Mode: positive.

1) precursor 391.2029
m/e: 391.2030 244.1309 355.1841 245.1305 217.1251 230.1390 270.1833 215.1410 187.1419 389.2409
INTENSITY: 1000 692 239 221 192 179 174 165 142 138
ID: Mass differences fit 2 H2O to 355.1841. Ranked ion formulas (unconfirmed): C21H31N2O3S+, score 0.09. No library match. RT = 1.8 min

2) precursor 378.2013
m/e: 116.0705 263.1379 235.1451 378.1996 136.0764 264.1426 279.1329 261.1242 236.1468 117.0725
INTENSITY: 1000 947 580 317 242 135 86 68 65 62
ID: Tentatively Val-Tyr-Pro, CC(C)C(N)C(=O)NC(Cc1ccc(O)cc1)C(=O)N1CCCC1C(=O)O or a related isomer (C19H27N3O5, [M+H]+). Class: Carboxylic acids and derivatives. Estimated probability 0.50. RT = 1.9 min.
Ranked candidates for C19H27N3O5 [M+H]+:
- Val-Tyr-Pro, CC(C)C(N)C(=O)NC(Cc1ccc(O)cc1)C(=O)N1CCCC1C(=O)O (0.13)
- Tyr-Val-Pro, CC(C)C(NC(=O)C(N)Cc1ccc(O)cc1)C(=O)N1CCCC1C(=O)O (0.04)
- other (0.83)
Fragment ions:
- 378.1996 C19H28N3O5+ precursor
- 279.1329 C14H19N2O4+ loss of C5H9NO
- 263.1379 C14H19N2O3+ loss of C5H9NO2
- 261.1242 C14H17N2O3+ loss of C5H11NO2
- 136.0764 C8H10NO+
- 116.0705 C5H10NO2+

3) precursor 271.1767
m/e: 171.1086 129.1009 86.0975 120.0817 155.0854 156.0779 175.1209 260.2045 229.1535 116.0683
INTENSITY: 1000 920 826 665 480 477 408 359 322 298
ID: Small ions: 86.0975 C5H12N+. No formula scored well. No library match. RT = 1.9 min

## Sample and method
Organism: Staphylococcus haemolyticus
Instrument: maXis
Extract: methanol
Material: bacterial culture supernatant extract
Setting: healthy human skin isolate
Medium: Tryptic Soy Broth
Project: Staphylococcus healthy skin isolates
